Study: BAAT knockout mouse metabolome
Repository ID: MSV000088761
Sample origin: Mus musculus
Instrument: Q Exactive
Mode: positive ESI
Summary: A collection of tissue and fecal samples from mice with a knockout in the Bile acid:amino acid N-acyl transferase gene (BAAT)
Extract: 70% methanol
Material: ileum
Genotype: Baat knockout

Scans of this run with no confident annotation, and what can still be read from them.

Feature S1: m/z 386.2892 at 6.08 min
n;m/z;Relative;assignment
1;55.0544;120;C4H7+
2;60.0809;173;C3H10N+
3;67.0542;254;C5H7+
4;69.0698;61;C5H9+
5;81.0698;307;C6H9+
6;83.0854;181;C6H11+
7;85.0282;140;C4H5O2+
8;88.9844;27;
9;91.0684;62;
10;95.0854;704;C7H11+
11;97.1007;60;C7H13+
12;109.1011;420;C8H13+
13;123.1171;54;C9H15+
14;144.1013;39;C7H14NO2+
15;165.1636;75;C12H21+
16;181.8771;34;
17;183.1745;119;C12H23O+
18;198.7646;33;
19;386.2893;999;precursor
Annotation: Composition C21H40NO5+; not identified further. Class: Fatty Acyls.

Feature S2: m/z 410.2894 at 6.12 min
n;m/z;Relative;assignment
1;55.0545;50;C4H7+
2;60.0809;138;C3H10N+
3;67.0543;349;C5H7+
4;69.0698;61;C5H9+
5;71.0854;50;C5H11+
6;74.0145;20;
7;79.0540;90;C6H7+
8;81.0699;145;C6H9+
9;83.0857;26;C6H11+
10;85.0284;116;C4H5O2+
11;91.0665;87;
12;93.0697;100;C7H9+
13;95.0489;28;C6H7O+
14;95.0854;91;C7H11+
15;99.0804;53;C6H11O+
16;105.0698;73;C8H9+
17;107.0853;63;C8H11+
18;109.1012;226;C8H13+
19;119.0854;143;C9H11+
20;121.1015;33;C9H13+
21;123.1167;29;C9H15+
22;133.1012;121;C10H13+
23;144.1019;64;C7H14NO2+
24;149.1312;22;
25;189.1640;142;C14H21+
26;235.1373;24;
27;319.0695;24;
28;348.4024;22;
29;356.2656;29;
30;410.2892;999;precursor
Annotation: Ion C23H40NO5+, likely [M+H]+ of C23H39NO5; structure open.

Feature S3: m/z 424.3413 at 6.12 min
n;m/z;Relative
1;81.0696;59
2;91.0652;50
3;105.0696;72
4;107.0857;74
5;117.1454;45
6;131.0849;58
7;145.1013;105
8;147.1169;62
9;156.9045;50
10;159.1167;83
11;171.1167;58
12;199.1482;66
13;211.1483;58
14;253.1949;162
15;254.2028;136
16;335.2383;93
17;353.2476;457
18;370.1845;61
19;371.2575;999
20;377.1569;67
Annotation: Ion formula probably C25H46NO4+. Another ion of the same compound would help confirm this. Much of the strong signal is not assigned to this ion.

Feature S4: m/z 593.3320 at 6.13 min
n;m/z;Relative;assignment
1;63.0742;25;
2;86.0058;32;
3;91.0628;60;
4;124.0757;182;C7H10NO+
5;136.0758;47;C8H10NO+
6;138.0910;61;C8H12NO+
7;164.0710;52;C9H10NO2+
8;180.1017;999;C10H14NO2+
9;208.2447;30;
10;303.1696;516;C17H23N2O3+
11;343.1659;94;C19H23N2O4+
12;344.1721;91;
13;433.3307;32;
14;468.2477;64;C26H34N3O5+ (loss of C7H11NO)
15;593.3244;35;
Annotation: [M+H]+ of C33H44N4O6, probably Urobilinogen, CCC1=C(C)C(Cc2[nH]c(Cc3[nH]c(CC4NC(=O)C(C)=C4CC)c(C)c3CCC(=O)O)c(CCC(=O)O)c2C)NC1=O. Class: Tetrapyrroles and derivatives.
Possible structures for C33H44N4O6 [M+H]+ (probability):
  Urobilinogen, CCC1=C(C)C(Cc2[nH]c(Cc3[nH]c(CC4NC(=O)C(C)=C4CC)c(C)c3CCC(=O)O)c(CCC(=O)O)c2C)NC1=O 0.70
  CCC1=C(C)C(Cc2[nH]c(Cc3[nH]c(CC4NC(=O)C(CC)=C4C)c(C)c3CCC(=O)O)c(CCC(=O)O)c2C)NC1=O 0.06
  none of these 0.24

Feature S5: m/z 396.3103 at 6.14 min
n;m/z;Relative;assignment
1;67.0545;37;
2;74.9349;38;
3;93.0697;63;C7H9+
4;95.0853;72;C7H11+
5;105.0700;81;C8H9+
6;107.0854;103;C8H11+
7;119.0853;69;C9H11+
8;143.0848;209;C11H11+
9;145.1009;199;C11H13+
10;147.1170;53;C11H15+
11;157.1013;87;C12H13+
12;159.1166;184;C12H15+
13;164.1891;46;
14;171.1168;122;C13H15+
15;185.1315;92;C14H17+
16;197.1320;76;C15H17+ (loss of C8H25NO4)
17;199.1483;53;C15H19+ (loss of C8H23NO4)
18;237.9085;46;
19;253.1945;999;
20;271.2052;467;
21;307.2425;105;C23H31+ (loss of H11NO4)
22;310.0285;44;
23;325.2523;357;C23H33O+ (loss of H9NO3)
24;343.2625;689;C23H35O2+ (loss of 2 H2O + NH3)
25;361.2746;223;C23H37O3+ (loss of H2O + NH3)
Annotation: Ion C23H42NO4+, likely [M+NH4]+ of C23H38O4; structure open. Class: Steroids and steroid derivatives.

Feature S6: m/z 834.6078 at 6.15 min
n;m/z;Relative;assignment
1;81.0707;50;C6H9+
2;91.0540;26;
3;93.0698;34;
4;95.0854;62;C7H11+
5;101.0595;26;
6;105.0697;67;C8H9+
7;107.0854;72;C8H11+
8;109.1011;35;
9;119.0853;69;C9H11+
10;121.1008;43;C9H13+
11;131.0857;42;C10H11+
12;133.1012;57;C10H13+
13;135.1166;29;
14;145.1010;86;C11H13+
15;147.1165;71;C11H15+
16;157.1008;32;
17;159.1167;90;C12H15+
18;161.1317;31;
19;171.1163;33;
20;173.1321;34;
21;185.1324;45;C14H17+
22;199.1475;62;C15H19+
23;209.1321;40;C16H17+
24;213.1636;96;C16H21+
25;227.1438;37;
26;227.1792;46;C17H23+
27;239.1785;31;
28;241.1950;30;
29;245.1532;64;C16H21O2+
30;254.2021;32;
31;319.2418;45;C24H31+
32;337.2517;62;C24H33O+
33;355.2623;999;C24H35O2+
34;373.2727;705;C24H37O3+
35;391.2837;64;C24H39O4+
36;426.3203;230;C24H44NO5+
Annotation: Tentatively cholic acid, CC(CCC(=O)O)C1CCC2C3C(O)CC4CC(O)CCC4(C)C3CC(O)C12C (C24H40O5, [2M+NH4]+). Class: Steroids and steroid derivatives. Another ion of the same compound would help confirm this.

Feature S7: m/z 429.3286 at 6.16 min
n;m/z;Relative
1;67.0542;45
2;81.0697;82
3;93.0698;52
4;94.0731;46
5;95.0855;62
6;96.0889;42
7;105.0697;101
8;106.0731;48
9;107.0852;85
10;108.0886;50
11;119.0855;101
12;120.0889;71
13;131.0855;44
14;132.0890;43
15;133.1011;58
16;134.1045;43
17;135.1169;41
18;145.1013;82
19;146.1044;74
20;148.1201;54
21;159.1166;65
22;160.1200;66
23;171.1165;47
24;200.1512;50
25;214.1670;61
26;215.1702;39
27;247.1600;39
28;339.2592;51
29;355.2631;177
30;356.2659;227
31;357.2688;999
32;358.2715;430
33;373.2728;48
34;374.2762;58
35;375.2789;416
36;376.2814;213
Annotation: By mass alone: 159.1166 C12H15+, 145.1013 C11H13+, 133.1011 C10H13+, 119.0855 C9H11+, 107.0852 C8H11+, 105.0697 C8H9+, 95.0855 C7H11+, 93.0698 C7H9+, 81.0697 C6H9+.

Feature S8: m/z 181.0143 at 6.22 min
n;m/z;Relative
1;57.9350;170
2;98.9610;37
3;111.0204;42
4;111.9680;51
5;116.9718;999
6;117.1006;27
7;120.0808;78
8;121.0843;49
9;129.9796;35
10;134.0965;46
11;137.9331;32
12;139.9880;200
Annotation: Likely inorganic or metal-containing ion.

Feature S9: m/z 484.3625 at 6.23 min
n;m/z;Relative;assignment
1;67.0542;61;C5H7+
2;69.0335;28;
3;79.0540;60;C6H7+
4;81.0697;85;C6H9+
5;91.0541;41;C7H7+
6;93.0700;75;C7H9+
7;95.0854;128;C7H11+
8;105.0696;96;C8H9+
9;107.0855;81;C8H11+
10;109.1010;55;C8H13+
11;119.0855;109;C9H11+
12;121.1014;55;C9H13+
13;131.0853;49;C10H11+
14;133.1011;59;C10H13+
15;135.1168;46;C10H15+
16;143.0853;31;
17;145.1011;134;C11H13+
18;147.1167;64;C11H15+
19;157.1001;58;C12H13+
20;159.1168;117;C12H15+
21;161.1324;58;C12H17+
22;171.1165;50;C13H15+
23;173.1321;60;C13H17+
24;185.1323;51;C14H17+
25;199.1483;74;C15H19+
26;201.1638;36;
27;213.1634;104;C16H21+
28;227.1789;70;C17H23+
29;239.1794;42;C18H23+
30;241.1947;43;C18H25+
31;255.2103;39;
32;285.1848;38;
33;395.2940;76;C27H39O2+ (loss of H11NO4)
34;413.3042;999;C27H41O3+ (loss of H9NO3)
35;431.3147;561;C27H43O4+ (loss of 2 H2O + NH3)
36;484.3594;54;precursor
Annotation: Ion C27H50NO6+, likely [M+NH4]+ of C27H46O6; structure open. Class: Steroids and steroid derivatives.
Possible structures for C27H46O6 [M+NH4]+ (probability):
  CC(CCC(O)C(C)C(=O)O)C1CCC2C3C(O)CC4CC(O)CCC4(C)C3CC(O)C12C 0.16
  CC(CCCC(CO)C(=O)O)C1CCC2C3C(O)CC4CC(O)CCC4(C)C3CC(O)C12C 0.15
  CC(CC(O)CC(C)C1CCC2C3C(O)CC4CC(O)CCC4(C)C3CC(O)C12C)C(=O)O 0.09
  CC(CCCC(C)C1CCC2C3C(O)C(O)C4CC(O)CCC4(C)C3CC(O)C12C)C(=O)O 0.04
  CC(CCC(O)C(C)C1CCC2C3C(O)CC4CC(O)CCC4(C)C3CC(O)C12C)C(=O)O 0.03
  none of these 0.53

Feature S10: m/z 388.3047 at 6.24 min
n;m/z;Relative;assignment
1;60.0809;28;
2;69.0334;46;C4H5O+
3;79.0541;42;C6H7+
4;80.0575;15;
5;83.0490;12;
6;85.0283;250;C4H5O2+
7;91.0541;12;
8;93.0697;59;C7H9+
9;94.0732;25;
10;95.0492;21;
11;103.0541;22;
12;105.0698;999;C8H9+
13;106.0731;529;
14;119.0493;22;
15;121.0647;76;C8H9O+
16;122.0680;32;
17;388.3049;110;precursor
Annotation: Ion formula probably C21H42NO5+. A better scan would help confirm this.

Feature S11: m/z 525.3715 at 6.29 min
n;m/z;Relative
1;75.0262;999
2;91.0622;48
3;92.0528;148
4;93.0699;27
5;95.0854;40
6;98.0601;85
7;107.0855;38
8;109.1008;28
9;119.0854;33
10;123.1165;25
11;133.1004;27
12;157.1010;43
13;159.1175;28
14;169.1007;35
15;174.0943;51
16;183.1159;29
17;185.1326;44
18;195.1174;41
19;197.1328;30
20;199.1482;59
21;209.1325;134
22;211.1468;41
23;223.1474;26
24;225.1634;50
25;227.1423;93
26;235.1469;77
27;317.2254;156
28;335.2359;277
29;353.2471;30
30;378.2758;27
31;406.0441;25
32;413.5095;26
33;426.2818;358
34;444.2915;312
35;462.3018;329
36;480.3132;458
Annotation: Formula candidates: C29H53N2O4S+ (score 0.67, explains 95%). Under C29H53N2O4S+: fragments: 480.3132 C27H46NO4S+, 462.3018 C27H44NO3S+, 444.2915 C27H42NO2S+, 426.2818 C27H40NOS+, 335.2359 C16H35N2O3S+, 317.2254 C16H33N2O2S+, 227.1423 C16H19O+, 225.1634 C17H21+, 199.1482 C15H19+, 195.1174 C15H15+, 185.1326 C14H17+, 174.0943 C8H16NOS+, 157.1010 C12H13+, 98.0601 C5H8NO+, 92.0528 C3H10NS+, 75.0262 C3H7S+. Mass differences fit C2H7N to 480.3132.

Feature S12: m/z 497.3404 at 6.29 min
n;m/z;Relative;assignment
1;56.9374;51;
2;67.0985;51;
3;75.0262;999;C3H7S+
4;77.8902;60;
5;91.0626;142;
6;92.0527;142;C3H10NS+
7;98.0602;66;C5H8NO+
8;119.0860;101;C9H11+
9;197.1337;78;
10;209.1324;131;
11;227.1434;95;C16H19O+
12;317.2257;158;
13;335.2361;302;
14;426.2807;339;C27H40NOS+ (loss of H9NO3)
15;444.2921;396;C27H42NO2S+ (loss of 2 H2O + NH3)
16;462.3041;215;C27H44NO3S+ (loss of H2O + NH3)
17;480.3120;452;C27H46NO4S+ (loss of NH3)
Annotation: [M+NH4]+ of C27H45NO4S, probably CSCCNC(=O)CCC(C)C1CCC2C3C(=O)CC4CC(O)CCC4(C)C3CC(O)C12C. Class: Steroids and steroid derivatives.
Possible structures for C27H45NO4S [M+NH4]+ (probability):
  CSCCNC(=O)CCC(C)C1CCC2C3C(=O)CC4CC(O)CCC4(C)C3CC(O)C12C 0.73
  none of these 0.27

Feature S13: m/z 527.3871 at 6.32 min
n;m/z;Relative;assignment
1;75.0262;999;C3H7S+
2;79.0542;32;
3;81.0698;57;C6H9+
4;92.0527;209;C3H10NS+
5;93.0699;40;C7H9+
6;95.0854;51;C7H11+
7;105.0701;51;C8H9+
8;107.0855;58;C8H11+
9;109.1012;40;C8H13+
10;119.0855;58;C9H11+
11;121.1013;31;
12;131.0854;35;
13;133.1010;39;
14;135.1166;28;
15;143.0854;38;
16;145.1011;65;C11H13+
17;147.1168;40;C11H15+
18;157.1010;57;C12H13+
19;159.1163;62;C12H15+
20;171.1165;29;
21;173.1320;28;
22;174.0944;104;C8H16NOS+
23;183.1163;30;
24;199.1479;70;C15H19+
25;209.1322;130;
26;211.1481;47;C16H19+
27;213.1633;88;C16H21+
28;227.1431;74;C16H19O+
29;227.1783;63;C17H23+
30;319.2419;120;C16H35N2O2S+
31;337.2497;183;
32;380.2952;40;C26H38NO+ (loss of C3H17NO3S)
33;428.2972;727;C27H42NOS+ (loss of C2H13NO3)
34;446.3080;390;C27H44NO2S+ (loss of C2H11NO2)
35;464.3189;153;C27H46NO3S+ (loss of C2H9NO)
36;482.3291;293;C27H48NO4S+ (loss of C2H7N)
Annotation: Ion C29H55N2O4S+, likely [M+NH4]+ of C29H51NO4S; structure open. Class: Steroids and steroid derivatives.

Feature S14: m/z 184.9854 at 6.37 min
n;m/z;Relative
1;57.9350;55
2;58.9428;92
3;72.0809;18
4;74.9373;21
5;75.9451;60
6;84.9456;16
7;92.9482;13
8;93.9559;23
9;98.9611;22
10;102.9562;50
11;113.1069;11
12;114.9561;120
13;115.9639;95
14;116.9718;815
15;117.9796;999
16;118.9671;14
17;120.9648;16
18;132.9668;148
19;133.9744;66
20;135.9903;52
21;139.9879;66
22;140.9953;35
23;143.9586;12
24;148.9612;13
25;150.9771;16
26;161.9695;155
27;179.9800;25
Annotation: Likely inorganic or metal-containing ion.

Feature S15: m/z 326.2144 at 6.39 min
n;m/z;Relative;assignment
1;55.0544;77;C4H7+
2;57.0700;45;C4H9+
3;67.0543;199;C5H7+
4;69.0699;153;C5H9+
5;76.0213;44;C2H6NS+
6;79.0541;95;C6H7+
7;81.0698;999;C6H9+
8;83.0856;52;C6H11+
9;86.9898;60;C3H3OS+
10;93.0697;183;C7H9+
11;95.0854;418;C7H11+
12;98.9841;154;
13;105.0009;78;C3H5O2S+
14;107.0854;155;C8H11+
15;109.1010;208;C8H13+
16;116.9720;73;
17;117.9420;52;
18;121.1012;274;C9H13+
19;122.0271;355;C3H8NO2S+
20;123.1171;135;C9H15+
21;135.1167;119;C10H15+ (loss of C8H17NO2S)
22;137.1328;91;C10H17+ (loss of C8H15NO2S)
23;149.1322;264;C11H17+ (loss of C7H15NO2S)
24;168.0130;46;
25;205.1948;73;C15H25+ (loss of C3H7NO2S)
26;210.8845;84;
27;233.9008;56;
28;261.8947;132;
Annotation: Tentatively S-farnesylcysteine, CC(C)=CCCC(C)=CCCC(C)=CCSCC(N)C(=O)O (C18H31NO2S, [M+H]+). Class: Prenol lipids.
Possible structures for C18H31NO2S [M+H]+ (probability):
  S-farnesylcysteine, CC(C)=CCCC(C)=CCCC(C)=CCSCC(N)C(=O)O 0.70
  CC(C)=CCCC(C)=CCCC(C)=CCNC(CS)C(=O)O 0.08
  none of these 0.22

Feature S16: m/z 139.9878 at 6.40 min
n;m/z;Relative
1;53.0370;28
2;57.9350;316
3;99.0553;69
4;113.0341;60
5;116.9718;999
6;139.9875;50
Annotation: Likely inorganic or metal-containing ion.
